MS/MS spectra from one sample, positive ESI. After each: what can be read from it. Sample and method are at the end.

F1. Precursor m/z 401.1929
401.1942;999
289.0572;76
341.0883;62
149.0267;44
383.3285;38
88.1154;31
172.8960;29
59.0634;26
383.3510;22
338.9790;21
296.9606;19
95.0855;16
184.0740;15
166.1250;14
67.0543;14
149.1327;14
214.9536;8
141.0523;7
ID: By mass alone: 149.1327 C11H17+, 95.0855 C7H11+, 67.0543 C5H7+. Formula: undetermined. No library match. Elutes at 313 s.

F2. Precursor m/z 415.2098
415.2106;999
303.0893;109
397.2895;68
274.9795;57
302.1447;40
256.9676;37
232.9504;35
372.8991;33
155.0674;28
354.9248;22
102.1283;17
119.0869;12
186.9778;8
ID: Best ion formula, uncertain: C22H32NaO6+. A better scan would help confirm this. Elutes at 313 s.

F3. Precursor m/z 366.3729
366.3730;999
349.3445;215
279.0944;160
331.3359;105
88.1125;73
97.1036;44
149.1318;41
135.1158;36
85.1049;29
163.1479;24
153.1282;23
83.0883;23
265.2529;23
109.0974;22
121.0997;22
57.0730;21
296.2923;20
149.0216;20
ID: Ion formula C24H48NO+; adduct and structure open. A better scan would help confirm this. Elutes at 325 s.

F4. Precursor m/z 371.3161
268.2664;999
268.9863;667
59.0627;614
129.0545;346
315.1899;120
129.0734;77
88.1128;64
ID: Best ion formula, uncertain: C22H43O4+. The call may need more than this one scan. Elutes at 326 s.

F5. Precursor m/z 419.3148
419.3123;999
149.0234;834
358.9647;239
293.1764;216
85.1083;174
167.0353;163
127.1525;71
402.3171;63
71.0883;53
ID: Tentative formulas, best first: C26H43O4+, score 0.48. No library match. Elutes at 326 s.

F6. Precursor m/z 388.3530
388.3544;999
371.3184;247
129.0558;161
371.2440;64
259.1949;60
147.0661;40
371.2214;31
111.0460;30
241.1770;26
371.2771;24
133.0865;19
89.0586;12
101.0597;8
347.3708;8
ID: By mass alone: 133.0865 C6H13O3+, 129.0558 C6H9O3+. Formula: undetermined. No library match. Elutes at 327 s.

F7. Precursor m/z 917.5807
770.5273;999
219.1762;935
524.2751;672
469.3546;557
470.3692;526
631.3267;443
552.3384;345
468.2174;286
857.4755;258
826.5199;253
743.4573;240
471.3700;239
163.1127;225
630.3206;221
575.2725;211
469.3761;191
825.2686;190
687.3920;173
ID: Mass differences fit C3H9NO2 to 826.5199. By mass alone: 163.1127 C11H15O+. Formula: undetermined. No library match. Elutes at 329 s.

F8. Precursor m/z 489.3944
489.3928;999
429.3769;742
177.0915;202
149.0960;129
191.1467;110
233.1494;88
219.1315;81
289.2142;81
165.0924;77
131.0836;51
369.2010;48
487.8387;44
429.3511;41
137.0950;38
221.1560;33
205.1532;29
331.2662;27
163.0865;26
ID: Best ion formula, uncertain: C31H53O4+. A better scan would help confirm this. Elutes at 345 s.

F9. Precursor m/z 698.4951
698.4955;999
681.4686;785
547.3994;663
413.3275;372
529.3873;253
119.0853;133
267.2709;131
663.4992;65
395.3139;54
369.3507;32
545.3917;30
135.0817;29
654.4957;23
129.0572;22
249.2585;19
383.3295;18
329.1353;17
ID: Mass differences fit NH3 to 681.4686. Tentative formulas, best first: C37H68N3O9+, score 0.54. Top candidate: [M+NH4]+ of C37H64N2O9. Assuming C37H68N3O9+: fragment formulas: 681.4686 C37H65N2O9+, 529.3873 C28H53N2O7+, 413.3275 C24H45O5+, 395.3139 C19H43N2O6+, 119.0853 C9H11+. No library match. Elutes at 354 s.

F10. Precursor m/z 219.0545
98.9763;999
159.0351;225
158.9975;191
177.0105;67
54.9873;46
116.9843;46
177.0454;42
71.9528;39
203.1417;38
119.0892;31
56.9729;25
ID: Likely metal adduct ion. (p = 0.60). Elutes at 366 s.

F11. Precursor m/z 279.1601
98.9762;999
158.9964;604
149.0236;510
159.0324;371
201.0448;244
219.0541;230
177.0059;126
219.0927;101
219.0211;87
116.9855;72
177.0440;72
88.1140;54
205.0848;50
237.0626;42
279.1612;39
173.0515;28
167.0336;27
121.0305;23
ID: Reads as calcium adduct ion (CaC10H27N2O4+). (p = 0.73). Elutes at 366 s.

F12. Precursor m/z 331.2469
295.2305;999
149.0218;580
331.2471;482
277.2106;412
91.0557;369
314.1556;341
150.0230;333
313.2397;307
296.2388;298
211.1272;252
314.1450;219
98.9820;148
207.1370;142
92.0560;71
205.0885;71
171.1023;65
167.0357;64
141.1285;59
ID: By mass alone: 171.1023 C9H15O3+. Formula: undetermined. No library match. Elutes at 367 s.

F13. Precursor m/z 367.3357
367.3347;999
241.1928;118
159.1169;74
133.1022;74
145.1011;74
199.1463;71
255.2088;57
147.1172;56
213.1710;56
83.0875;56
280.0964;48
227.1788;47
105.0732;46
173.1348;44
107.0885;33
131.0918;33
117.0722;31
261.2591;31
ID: By mass alone: 159.1169 C12H15+, 147.1172 C11H15+, 145.1011 C11H13+, 133.1022 C10H13+. Formula: undetermined. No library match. Elutes at 367 s.

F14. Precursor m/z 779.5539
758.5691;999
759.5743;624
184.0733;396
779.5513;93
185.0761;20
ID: Best ion formula, uncertain: C40H80N2O10P+. Much of the strong signal is not assigned to this ion. Elutes at 379 s.

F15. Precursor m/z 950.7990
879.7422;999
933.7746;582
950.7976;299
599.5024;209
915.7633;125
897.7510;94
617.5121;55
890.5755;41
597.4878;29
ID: Best ion formula, uncertain: C57H108NO9+. Elutes at 394 s.
Annotated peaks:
m/z 950.7976 precursor
m/z 933.7746 C57H105O9+ loss of NH3
m/z 915.7633 C57H103O8+ loss of H2O + NH3
m/z 879.7422 C57H99O6+ loss of H9NO3

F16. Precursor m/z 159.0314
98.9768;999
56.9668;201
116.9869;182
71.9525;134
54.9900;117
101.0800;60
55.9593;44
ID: Likely inorganic or metal-containing ion. (p = 0.80). Elutes at 400 s.

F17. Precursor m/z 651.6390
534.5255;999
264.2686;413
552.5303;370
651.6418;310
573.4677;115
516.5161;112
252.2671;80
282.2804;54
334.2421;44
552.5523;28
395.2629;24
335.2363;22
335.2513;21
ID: Tentative formulas, best first: C41H83N2O3+, score 0.59. Top candidate: [M+H]+ of C41H82N2O3. Assuming C41H83N2O3+: fragments: 534.5255 C35H68NO2+, 282.2804 C18H36NO+, 264.2686 C18H34N+. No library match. Elutes at 434 s.

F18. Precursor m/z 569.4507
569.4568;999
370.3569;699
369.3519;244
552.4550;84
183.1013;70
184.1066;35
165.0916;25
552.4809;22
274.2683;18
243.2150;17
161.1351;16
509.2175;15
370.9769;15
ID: Best ion formula, uncertain: C35H62NaO4+. Another ion of the same compound would help confirm this. (p = 0.60). Elutes at 446 s.
Annotated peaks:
m/z 569.4568 precursor
m/z 552.4550 C35H61NaO3+•
m/z 183.1013 C10H15O3+

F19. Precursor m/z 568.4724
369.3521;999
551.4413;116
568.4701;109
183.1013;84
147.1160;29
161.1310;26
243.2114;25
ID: Likely formula C37H58O3 ([M+NH4]+, ion C37H62NO3+). Likely class: Steroids and steroid derivatives. (p = 0.73). Elutes at 448 s.
Annotated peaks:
m/z 568.4701 precursor
m/z 369.3521 C27H45+
m/z 183.1013 C10H15O3+

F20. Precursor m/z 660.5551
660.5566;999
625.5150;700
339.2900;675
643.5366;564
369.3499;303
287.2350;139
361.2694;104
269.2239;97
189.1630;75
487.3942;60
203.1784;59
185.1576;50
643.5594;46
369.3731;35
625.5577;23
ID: Ion formula C41H74NO5+; adduct and structure open. A better scan would help confirm this. Elutes at 464 s.

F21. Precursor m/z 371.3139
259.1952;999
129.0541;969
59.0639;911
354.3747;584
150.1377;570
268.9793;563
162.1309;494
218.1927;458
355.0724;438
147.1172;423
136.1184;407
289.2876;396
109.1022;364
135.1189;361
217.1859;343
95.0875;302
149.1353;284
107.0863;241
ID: By mass alone: 147.1172 C11H15+, 109.1022 C8H13+, 107.0863 C8H11+. Formula: undetermined. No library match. Elutes at 476 s.

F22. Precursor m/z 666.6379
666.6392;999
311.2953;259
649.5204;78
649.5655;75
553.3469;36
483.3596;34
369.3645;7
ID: Best ion formula, uncertain: C42H84NO4+. (p = 0.72). Elutes at 477 s.
Possible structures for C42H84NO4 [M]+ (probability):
dimethylbis[2-(octadecanoyloxy)ethyl]azanium, CCCCCCCCCCCCCCCCCC(=O)OCC[N+](C)(C)CCOC(=O)CCCCCCCCCCCCCCCCC 0.16
something else 0.84
Annotated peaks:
m/z 666.6392 precursor
m/z 311.2953 C20H39O2+

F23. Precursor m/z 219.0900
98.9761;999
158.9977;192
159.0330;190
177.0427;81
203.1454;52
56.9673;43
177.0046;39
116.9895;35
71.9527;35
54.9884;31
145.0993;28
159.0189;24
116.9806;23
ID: Likely metal adduct ion. (p = 0.71). Elutes at 479 s.

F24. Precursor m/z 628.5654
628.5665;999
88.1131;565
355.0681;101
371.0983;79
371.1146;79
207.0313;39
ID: By mass alone: 88.1131 C5H14N+. Tentative formulas, best first: C41H74NO3+, score 0.27. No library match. Elutes at 480 s.

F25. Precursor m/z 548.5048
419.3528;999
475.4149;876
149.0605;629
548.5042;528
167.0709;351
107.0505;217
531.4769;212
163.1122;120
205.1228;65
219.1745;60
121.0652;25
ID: [M+NH4]+ of C35H62O3; probably Irganox 1076, CCCCCCCCCCCCCCCCCCOC(=O)CCc1cc(C(C)(C)C)c(O)c(C(C)(C)C)c1 or a near isomer. Likely class: Fatty Acyls. (p = 0.87). Elutes at 492 s.
Possible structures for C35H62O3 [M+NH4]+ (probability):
Irganox 1076, CCCCCCCCCCCCCCCCCCOC(=O)CCc1cc(C(C)(C)C)c(O)c(C(C)(C)C)c1 0.39
octadecyl 3-(2,3-ditert-butyl-4-hydroxyphenyl)propanoate, CCCCCCCCCCCCCCCCCCOC(=O)CCc1ccc(O)c(C(C)(C)C)c1C(C)(C)C 0.03
something else 0.58
Annotated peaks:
m/z 548.5042 precursor
m/z 531.4769 C35H63O3+ loss of NH3
m/z 475.4149 C31H55O3+ loss of C4H11N
m/z 419.3528 C27H47O3+
m/z 219.1745 C15H23O+
m/z 205.1228 C13H17O2+
m/z 167.0709 C9H11O3+
m/z 163.1122 C11H15O+
m/z 149.0605 C9H9O2+
m/z 107.0505 C7H7O+

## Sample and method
Run type: pooled QC
Method: reversed phase LC-QTOF
Study: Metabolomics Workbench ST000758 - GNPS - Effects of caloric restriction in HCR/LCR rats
